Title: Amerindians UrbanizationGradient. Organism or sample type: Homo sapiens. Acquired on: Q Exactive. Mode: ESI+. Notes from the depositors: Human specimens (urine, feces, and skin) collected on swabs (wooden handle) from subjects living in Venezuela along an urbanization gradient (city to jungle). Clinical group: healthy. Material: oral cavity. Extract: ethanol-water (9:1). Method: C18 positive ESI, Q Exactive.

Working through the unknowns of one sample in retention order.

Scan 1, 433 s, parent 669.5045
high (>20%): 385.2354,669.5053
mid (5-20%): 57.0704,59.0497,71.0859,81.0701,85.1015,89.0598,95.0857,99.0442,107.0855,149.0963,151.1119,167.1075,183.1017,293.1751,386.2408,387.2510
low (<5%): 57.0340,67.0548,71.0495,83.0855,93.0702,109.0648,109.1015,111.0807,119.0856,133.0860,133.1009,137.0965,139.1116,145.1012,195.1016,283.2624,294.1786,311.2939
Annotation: Fragments with one fitting formula: 107.0855 C8H11+, 95.0857 C7H11+, 89.0598 C4H9O2+, 85.1015 C6H13+, 81.0701 C6H9+, 71.0859 C5H11+, 59.0497 C3H7O+, 57.0704 C4H9+. Tentative formulas, best first: C37H69N2O8+ 0.18.

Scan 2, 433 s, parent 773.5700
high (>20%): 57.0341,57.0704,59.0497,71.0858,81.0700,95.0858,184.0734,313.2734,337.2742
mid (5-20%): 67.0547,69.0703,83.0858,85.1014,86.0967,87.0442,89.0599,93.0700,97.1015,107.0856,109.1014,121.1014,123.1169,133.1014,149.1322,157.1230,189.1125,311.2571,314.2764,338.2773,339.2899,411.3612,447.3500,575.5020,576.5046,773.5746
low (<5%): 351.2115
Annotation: Fragments with one fitting formula: 157.1230 C9H17O2+, 149.1322 C11H17+, 133.1014 C10H13+, 123.1169 C9H15+, 109.1014 C8H13+, 107.0856 C8H11+, 97.1015 C7H13+, 95.0858 C7H11+, 93.0700 C7H9+, 89.0599 C4H9O2+, 87.0442 C4H7O2+, 86.0967 C5H12N+, 85.1014 C6H13+, 83.0858 C6H11+, 81.0700 C6H9+, 71.0858 C5H11+, 69.0703 C5H9+, 67.0547 C5H7+, 59.0497 C3H7O+, 57.0704 C4H9+, 57.0341 C3H5O+. Possible markers: 89.0599 (polyethylene glycol unit).

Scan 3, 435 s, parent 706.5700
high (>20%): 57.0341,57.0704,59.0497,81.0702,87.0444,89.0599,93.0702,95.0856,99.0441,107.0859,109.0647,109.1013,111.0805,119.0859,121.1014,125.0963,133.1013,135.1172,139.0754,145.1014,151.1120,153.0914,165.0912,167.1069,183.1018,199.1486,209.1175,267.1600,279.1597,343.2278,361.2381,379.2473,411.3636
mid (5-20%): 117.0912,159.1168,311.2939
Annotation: Fragments with one fitting formula: 159.1168 C12H15+, 145.1014 C11H13+, 135.1172 C10H15+, 133.1013 C10H13+, 119.0859 C9H11+, 109.1013 C8H13+, 107.0859 C8H11+, 95.0856 C7H11+, 93.0702 C7H9+, 89.0599 C4H9O2+, 87.0444 C4H7O2+, 81.0702 C6H9+, 59.0497 C3H7O+, 57.0704 C4H9+, 57.0341 C3H5O+. Possible markers: 89.0599 (polyethylene glycol unit).

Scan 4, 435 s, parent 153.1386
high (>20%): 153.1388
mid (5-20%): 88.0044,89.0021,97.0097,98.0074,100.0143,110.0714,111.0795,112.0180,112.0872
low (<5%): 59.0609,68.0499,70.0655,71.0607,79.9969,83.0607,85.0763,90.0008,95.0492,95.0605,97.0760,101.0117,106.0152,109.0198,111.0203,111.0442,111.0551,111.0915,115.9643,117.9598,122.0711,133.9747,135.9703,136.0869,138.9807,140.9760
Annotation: Ion formula probably C9H17N2+. Another ion of the same compound would help confirm this.

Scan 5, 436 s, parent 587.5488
high (>20%): 59.0497 [C3H7O+],587.5498 [C36H72N2NaO2+ (precursor)]
mid (5-20%): 57.0340 [C3H5O+],117.0912 [C6H13O2+],275.1623
low (<5%): 57.0704,71.0857,81.0314 [C3H6NaO+],83.0858,87.0442 [C4H7O2+],89.0598,99.0806 [C6H11O+],101.0964,108.0857,115.0763 [C6H11O2+],157.1028,175.1335,233.1749,261.1434,303.1917,389.2508,573.1198
Annotation: [M+Na]+ of C36H72N2O2; a weak lead is N-[2-(hexadecanoylamino)ethyl]octadecanamide, CCCCCCCCCCCCCCCCCC(=O)NCCNC(=O)CCCCCCCCCCCCCCC or something close to it. Another ion of the same compound would help confirm this.

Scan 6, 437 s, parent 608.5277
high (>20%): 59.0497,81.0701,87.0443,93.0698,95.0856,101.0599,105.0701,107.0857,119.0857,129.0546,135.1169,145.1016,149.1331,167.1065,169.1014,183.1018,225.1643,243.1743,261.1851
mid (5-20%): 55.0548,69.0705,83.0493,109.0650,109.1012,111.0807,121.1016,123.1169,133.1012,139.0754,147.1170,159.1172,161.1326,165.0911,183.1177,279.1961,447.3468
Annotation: Fragments with one fitting formula: 169.1014 C13H13+, 161.1326 C12H17+, 159.1172 C12H15+, 149.1331 C11H17+, 147.1170 C11H15+, 145.1016 C11H13+, 135.1169 C10H15+, 133.1012 C10H13+, 123.1169 C9H15+, 119.0857 C9H11+, 109.1012 C8H13+, 107.0857 C8H11+, 105.0701 C8H9+, 95.0856 C7H11+, 93.0698 C7H9+, 87.0443 C4H7O2+, 81.0701 C6H9+, 69.0705 C5H9+, 59.0497 C3H7O+, 55.0548 C4H7+. Tentative formulas, best first: C37H70NO5+ 0.40.

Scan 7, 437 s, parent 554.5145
high (>20%): 252.2686 [C17H34N+],264.2686 [C18H34N+]
mid (5-20%): 57.0704 [C4H9+],71.0860 [C5H11+],73.0288 [C3H5O2+],89.0599,133.0861,265.2721,282.2788 [C18H36NO+],518.4924 [C34H64NO2+ (loss of 2 H2O)]
low (<5%): 56.0501,57.0340,59.0498,67.0546,69.0704,81.0702,82.0655,83.0860,85.1013 [C6H13+],93.0699,95.0857,97.1014,109.1014,272.2581,327.2019,506.4958 [C33H64NO2+ (loss of CH4O2)],536.5054
Annotation: C34H68NO4+; most likely C34H67NO4 as [M+H]+. No structure assigned. Class: Sphingolipids.

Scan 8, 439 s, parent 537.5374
high (>20%): 111.0442 [C6H7O2+],264.2688 [C18H34N+],281.2950 [C18H37N2+],282.2788 [C18H36NO+],299.3053 [C18H39N2O+]
mid (5-20%): 133.1017 [C10H13+],161.0964 [C11H13O+],179.1068 [C11H15O2+],252.2690 [C17H34N+],265.2720,283.2848,537.5329 [C34H69N2O2+ (precursor)]
low (<5%): 57.0705,69.0704,81.0700 [C6H9+],93.0702,95.0857,99.0442,107.0858 [C8H11+],262.2528
Annotation: [M+H]+ of C34H68N2O2; a weak lead is N-[2-(hexadecanoylamino)ethyl]hexadecanamide, CCCCCCCCCCCCCCCC(=O)NCCNC(=O)CCCCCCCCCCCCCCC or something close to it. A better scan would help confirm this.
Structure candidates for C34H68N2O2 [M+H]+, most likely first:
N-[2-(hexadecanoylamino)ethyl]hexadecanamide, CCCCCCCCCCCCCCCC(=O)NCCNC(=O)CCCCCCCCCCCCCCC (0.57)
none of these (0.43)

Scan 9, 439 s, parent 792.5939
high (>20%): 57.0705 [C4H9+],59.0497 [C3H7O+],71.0860 [C5H11+],73.0653 [C4H9O+],85.1015 [C6H13+],87.0442 [C4H7O2+],89.0599,95.0858 [C7H11+],107.0858 [C8H11+],133.0862,184.0734,792.5962 [C44H83NNaO9+ (precursor)]
mid (5-20%): 55.0548 [C4H7+],69.0703 [C5H9+],81.0702 [C6H9+],83.0859 [C6H11+],93.0702 [C7H9+],97.0650 [C6H9O+],97.1016 [C7H13+],99.0442 [C5H7O2+],105.0703 [C8H9+],109.0649 [C7H9O+],109.1013 [C8H13+],119.0861 [C9H11+],121.1015,125.0965 [C8H13O+],133.1015 [C10H13+],135.1169 [C10H15+],145.1015 [C11H13+],147.1169 [C11H15+],151.1118 [C10H15O+],159.1173 [C12H15+],177.1133,177.1285 [C12H17O+],311.2929 [C20H39O2+],447.3463
Annotation: Likely the lipid HexCer 38:2;O3 (C44H83NO9, [M+Na]+). Another ion of the same compound would help confirm this.

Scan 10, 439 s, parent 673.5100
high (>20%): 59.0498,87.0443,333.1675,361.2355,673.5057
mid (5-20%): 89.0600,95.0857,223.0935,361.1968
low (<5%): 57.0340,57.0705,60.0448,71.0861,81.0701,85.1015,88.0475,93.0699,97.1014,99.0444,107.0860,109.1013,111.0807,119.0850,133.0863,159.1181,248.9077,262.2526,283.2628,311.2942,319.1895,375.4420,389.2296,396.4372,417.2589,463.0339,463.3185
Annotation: Fragments with one fitting formula: 95.0857 C7H11+, 89.0600 C4H9O2+, 87.0443 C4H7O2+, 59.0498 C3H7O+. Possible markers: 89.0600 (polyethylene glycol unit).

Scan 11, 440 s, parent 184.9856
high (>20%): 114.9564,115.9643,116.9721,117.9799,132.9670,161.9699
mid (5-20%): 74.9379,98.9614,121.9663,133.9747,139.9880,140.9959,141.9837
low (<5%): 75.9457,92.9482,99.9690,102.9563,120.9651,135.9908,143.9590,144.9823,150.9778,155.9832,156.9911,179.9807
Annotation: Likely inorganic or metal-containing ion.

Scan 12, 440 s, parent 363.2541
high (>20%): 90.9768,109.0651 [C7H9O+],111.0805 [C7H11O+],125.0964 [C8H13O+],151.1121 [C10H15O+],158.9647,207.1377 [C13H19O2+ (loss of C9H16O2)],209.1175 [C12H17O3+ (loss of C10H18O)]
mid (5-20%): 57.0706 [C4H9+],67.0544 [C5H7+],69.0703 [C5H9+],81.0701 [C6H9+],85.0650 [C5H9O+],89.0599,93.0698 [C7H9+],95.0855 [C7H11+],107.0856 [C8H11+],109.1016 [C8H13+],111.1170 [C8H15+],119.0853 [C9H11+],121.1015,123.0801 [C8H11O+],124.0758,133.1012 [C10H13+],135.1179 [C10H15+],137.0963 [C9H13O+],147.1167 [C11H15+],149.1324 [C11H17+],221.1549 [C14H21O2+ (loss of C8H14O2)],225.1492 [C13H21O3+ (loss of C9H14O)],226.9526,261.9057,345.2431 [C22H33O3+ (loss of H2O)],363.2541 [C22H35O4+ (precursor)]
low (<5%): 108.0077
Annotation: Ion formula probably C22H35O4+. A better scan would help confirm this.

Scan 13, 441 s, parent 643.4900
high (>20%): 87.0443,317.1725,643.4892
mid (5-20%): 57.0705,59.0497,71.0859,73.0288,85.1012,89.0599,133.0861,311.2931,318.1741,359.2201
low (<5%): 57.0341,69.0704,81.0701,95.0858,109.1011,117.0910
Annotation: Fragments with one fitting formula: 89.0599 C4H9O2+, 87.0443 C4H7O2+, 85.1012 C6H13+, 73.0288 C3H5O2+, 71.0859 C5H11+, 59.0497 C3H7O+, 57.0705 C4H9+. Possible markers: 89.0599 (polyethylene glycol unit). Tentative formulas, best first: C35H67N2O8+ 0.20.

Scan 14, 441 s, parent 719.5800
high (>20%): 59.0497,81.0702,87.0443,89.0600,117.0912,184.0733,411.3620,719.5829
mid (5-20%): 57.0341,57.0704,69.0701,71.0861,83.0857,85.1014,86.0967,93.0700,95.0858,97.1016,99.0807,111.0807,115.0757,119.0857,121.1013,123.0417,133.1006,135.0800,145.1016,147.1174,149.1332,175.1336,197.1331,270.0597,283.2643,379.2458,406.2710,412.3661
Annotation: Fragments with one fitting formula: 149.1332 C11H17+, 147.1174 C11H15+, 145.1016 C11H13+, 133.1006 C10H13+, 119.0857 C9H11+, 115.0757 C6H11O2+, 97.1016 C7H13+, 95.0858 C7H11+, 93.0700 C7H9+, 89.0600 C4H9O2+, 87.0443 C4H7O2+, 86.0967 C5H12N+, 85.1014 C6H13+, 83.0857 C6H11+, 81.0702 C6H9+, 71.0861 C5H11+, 69.0701 C5H9+, 59.0497 C3H7O+, 57.0704 C4H9+, 57.0341 C3H5O+. Possible markers: 89.0600 (polyethylene glycol unit).

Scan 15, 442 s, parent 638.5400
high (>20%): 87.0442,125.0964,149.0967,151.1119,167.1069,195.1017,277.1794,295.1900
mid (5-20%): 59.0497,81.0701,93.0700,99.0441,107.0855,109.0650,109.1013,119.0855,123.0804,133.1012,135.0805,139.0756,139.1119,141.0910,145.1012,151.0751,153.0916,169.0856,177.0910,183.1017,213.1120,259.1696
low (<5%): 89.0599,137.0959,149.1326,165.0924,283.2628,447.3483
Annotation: Fragments with one fitting formula: 149.0967 C10H13O+, 145.1012 C11H13+, 133.1012 C10H13+, 119.0855 C9H11+, 109.1013 C8H13+, 107.0855 C8H11+, 93.0700 C7H9+, 87.0442 C4H7O2+, 81.0701 C6H9+, 59.0497 C3H7O+.
